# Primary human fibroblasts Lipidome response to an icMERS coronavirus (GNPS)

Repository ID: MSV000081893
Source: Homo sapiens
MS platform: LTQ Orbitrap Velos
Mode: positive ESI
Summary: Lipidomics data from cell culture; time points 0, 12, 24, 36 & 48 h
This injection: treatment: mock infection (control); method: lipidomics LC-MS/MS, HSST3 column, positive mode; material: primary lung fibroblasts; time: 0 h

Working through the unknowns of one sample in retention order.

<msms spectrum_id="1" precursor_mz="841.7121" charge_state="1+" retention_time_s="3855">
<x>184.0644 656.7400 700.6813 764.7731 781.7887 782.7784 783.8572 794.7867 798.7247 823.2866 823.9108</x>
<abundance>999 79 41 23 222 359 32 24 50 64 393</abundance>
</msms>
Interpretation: Ion C49H98N2O6P+, likely [M+H]+ of C49H97N2O6P; structure open. A better scan would help confirm this. (p = 0.76)

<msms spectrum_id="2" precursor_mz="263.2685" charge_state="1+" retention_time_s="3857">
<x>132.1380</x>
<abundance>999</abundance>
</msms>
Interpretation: Best ion formula, uncertain: C14H35N2O2+. (p = 0.74).
Peak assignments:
- 132.1380 C7H18NO+ (loss of C7H17NO)

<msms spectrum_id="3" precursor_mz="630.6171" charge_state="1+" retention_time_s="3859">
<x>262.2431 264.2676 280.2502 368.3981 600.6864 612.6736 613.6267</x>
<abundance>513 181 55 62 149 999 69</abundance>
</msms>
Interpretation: Ion formula C42H80NO2+; adduct and structure open. A better scan would help confirm this. Much of the strong signal is not assigned to this ion.

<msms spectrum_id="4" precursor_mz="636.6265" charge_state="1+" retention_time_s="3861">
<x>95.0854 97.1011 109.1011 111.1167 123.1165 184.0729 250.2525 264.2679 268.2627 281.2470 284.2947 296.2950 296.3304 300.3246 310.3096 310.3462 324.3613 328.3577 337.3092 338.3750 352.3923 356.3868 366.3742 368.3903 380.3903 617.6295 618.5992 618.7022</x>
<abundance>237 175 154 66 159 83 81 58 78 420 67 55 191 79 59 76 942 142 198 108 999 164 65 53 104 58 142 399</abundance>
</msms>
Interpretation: Probably Cer 41:1;O2, C41H81NO3, as [M+H]+. (p = 0.83).
Peak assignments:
- 95.0854 C7H11+
- 97.1011 C7H13+
- 109.1011 C8H13+
- 111.1167 C8H15+
- 123.1165 C9H15+
- 250.2525 C17H32N+
- 264.2679 C18H34N+
- 268.2627 C17H34NO+
- 281.2470 C18H33O2+
- 284.2947 C18H38NO+
- 296.2950 C19H38NO+
- 296.3304 C20H42N+
- 300.3246 C19H42NO+
- 310.3096 C20H40NO+
- 310.3462 C21H44N+
- 324.3613 C22H46N+
- 328.3577 C21H46NO+
- 337.3092 C22H41O2+
- 352.3923 C24H50N+
- 356.3868 C23H50NO+
- 366.3742 C24H48NO+

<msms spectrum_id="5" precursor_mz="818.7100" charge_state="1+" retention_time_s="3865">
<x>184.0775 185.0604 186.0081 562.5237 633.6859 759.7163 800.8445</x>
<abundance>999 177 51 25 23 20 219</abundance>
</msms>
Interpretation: Best ion formula, uncertain: C46H97N3O6P+. A better scan would help confirm this.

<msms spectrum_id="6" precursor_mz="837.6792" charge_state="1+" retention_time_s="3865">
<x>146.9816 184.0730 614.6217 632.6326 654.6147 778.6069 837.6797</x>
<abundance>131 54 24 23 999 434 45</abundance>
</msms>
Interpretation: Probably SM 42:1;O2, C47H95N2O6P, as [M+Na]+. (p = 0.83).
Peak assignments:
- 146.9816 C2H5NaO4P+
- 778.6069 C44H86NNaO6P+ (loss of C3H9N)
- 837.6797 precursor

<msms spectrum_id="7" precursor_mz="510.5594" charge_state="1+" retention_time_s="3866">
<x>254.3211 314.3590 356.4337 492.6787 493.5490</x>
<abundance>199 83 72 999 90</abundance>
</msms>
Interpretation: Ion formula C34H72NO+; adduct and structure open. A better scan would help confirm this.

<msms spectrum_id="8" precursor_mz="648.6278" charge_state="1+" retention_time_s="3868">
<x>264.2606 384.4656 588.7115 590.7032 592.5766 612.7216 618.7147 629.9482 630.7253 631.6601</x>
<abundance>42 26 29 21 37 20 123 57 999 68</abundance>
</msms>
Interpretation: Best ion formula, uncertain: C42H82NO3+. This ion alone may not settle the call. Much of the strong signal is not assigned to this ion.

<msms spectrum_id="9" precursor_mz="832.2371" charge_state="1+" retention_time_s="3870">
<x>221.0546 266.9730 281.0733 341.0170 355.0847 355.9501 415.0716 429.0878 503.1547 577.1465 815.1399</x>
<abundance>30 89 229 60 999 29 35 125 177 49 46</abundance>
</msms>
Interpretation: Likely siloxane background ion. A better scan would help confirm this. (p = 0.93)

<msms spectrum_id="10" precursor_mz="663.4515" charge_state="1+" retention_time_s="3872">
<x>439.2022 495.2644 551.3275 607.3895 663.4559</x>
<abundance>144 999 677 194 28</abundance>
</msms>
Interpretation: [M+H]+ of C42H63O4P; probably Tris(2,4-di-tert-butylphenyl)phosphate, CC(C)(C)c1ccc(OP(=O)(Oc2ccc(C(C)(C)C)cc2C(C)(C)C)Oc2ccc(C(C)(C)C)cc2C(C)(C)C)c(C(C)(C)C)c1 or a near isomer. Likely class: Organic phosphoric acids and derivatives. (p = 0.75).
Candidates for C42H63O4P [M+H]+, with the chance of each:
- Tris(2,4-di-tert-butylphenyl)phosphate, CC(C)(C)c1ccc(OP(=O)(Oc2ccc(C(C)(C)C)cc2C(C)(C)C)Oc2ccc(C(C)(C)C)cc2C(C)(C)C)c(C(C)(C)C)c1 (0.40)
- tris(3,5-ditert-butylphenyl) phosphate, CC(C)(C)c1cc(OP(=O)(Oc2cc(C(C)(C)C)cc(C(C)(C)C)c2)Oc2cc(C(C)(C)C)cc(C(C)(C)C)c2)cc(C(C)(C)C)c1 (0.04)
- not listed (0.56)
Peak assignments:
- 439.2022 C26H32O4P+
- 495.2644 C30H40O4P+ (loss of C12H24)
- 551.3275 C34H48O4P+ (loss of C8H16)
- 607.3895 C38H56O4P+ (loss of C4H8)
- 663.4559 precursor

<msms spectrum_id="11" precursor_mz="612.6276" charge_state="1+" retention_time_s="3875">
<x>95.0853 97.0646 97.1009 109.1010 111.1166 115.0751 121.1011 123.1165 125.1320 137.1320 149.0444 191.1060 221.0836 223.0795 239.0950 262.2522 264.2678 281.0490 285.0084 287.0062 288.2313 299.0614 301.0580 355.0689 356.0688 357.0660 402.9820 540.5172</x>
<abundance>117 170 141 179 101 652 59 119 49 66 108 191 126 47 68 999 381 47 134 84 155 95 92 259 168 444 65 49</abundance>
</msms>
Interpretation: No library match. No confident formula. Fragments with one fitting formula: 137.1320 C10H17+, 123.1165 C9H15+, 121.1011 C9H13+, 111.1166 C8H15+, 109.1010 C8H13+, 97.1009 C7H13+, 95.0853 C7H11+.

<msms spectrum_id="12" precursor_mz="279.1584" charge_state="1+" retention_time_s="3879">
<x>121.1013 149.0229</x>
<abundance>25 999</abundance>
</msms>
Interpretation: Tentatively Dibutyl phthalate, CCCCOC(=O)c1ccccc1C(=O)OCCCC or a related isomer (C16H22O4, [M+H]+). Likely class: Benzene and substituted derivatives. (p = 0.52).
Candidates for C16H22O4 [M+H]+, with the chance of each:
- Dibutyl phthalate, CCCCOC(=O)c1ccccc1C(=O)OCCCC (0.52)
- Diisobutyl phthalate, CC(C)COC(=O)c1ccccc1C(=O)OCC(C)C (0.07)
- MEHP, CCCCC(CC)COC(=O)c1ccccc1C(=O)O (0.05)
- not listed (0.36)
Peak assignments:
- 149.0229 C8H5O3+ (loss of C8H18O)

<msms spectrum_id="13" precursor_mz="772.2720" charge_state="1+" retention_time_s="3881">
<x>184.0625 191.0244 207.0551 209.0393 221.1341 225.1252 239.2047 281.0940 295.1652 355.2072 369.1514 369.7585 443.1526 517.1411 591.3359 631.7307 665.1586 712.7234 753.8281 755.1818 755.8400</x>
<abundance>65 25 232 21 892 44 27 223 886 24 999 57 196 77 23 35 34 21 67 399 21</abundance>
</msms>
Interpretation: Likely siloxane background ion. A better scan would help confirm this. (p = 0.93)

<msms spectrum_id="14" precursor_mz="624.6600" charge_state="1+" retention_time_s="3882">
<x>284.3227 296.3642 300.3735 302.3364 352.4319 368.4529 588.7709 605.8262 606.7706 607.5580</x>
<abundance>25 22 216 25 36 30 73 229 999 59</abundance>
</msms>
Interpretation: Likely inorganic or metal-containing ion. (p = 0.65)

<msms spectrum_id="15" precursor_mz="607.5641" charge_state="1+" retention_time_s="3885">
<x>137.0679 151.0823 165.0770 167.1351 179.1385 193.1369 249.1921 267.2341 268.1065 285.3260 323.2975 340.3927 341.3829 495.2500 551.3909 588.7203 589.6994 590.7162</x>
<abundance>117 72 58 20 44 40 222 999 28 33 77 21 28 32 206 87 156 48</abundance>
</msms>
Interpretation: Ion formula C39H75O4+; adduct and structure open. A better scan would help confirm this.
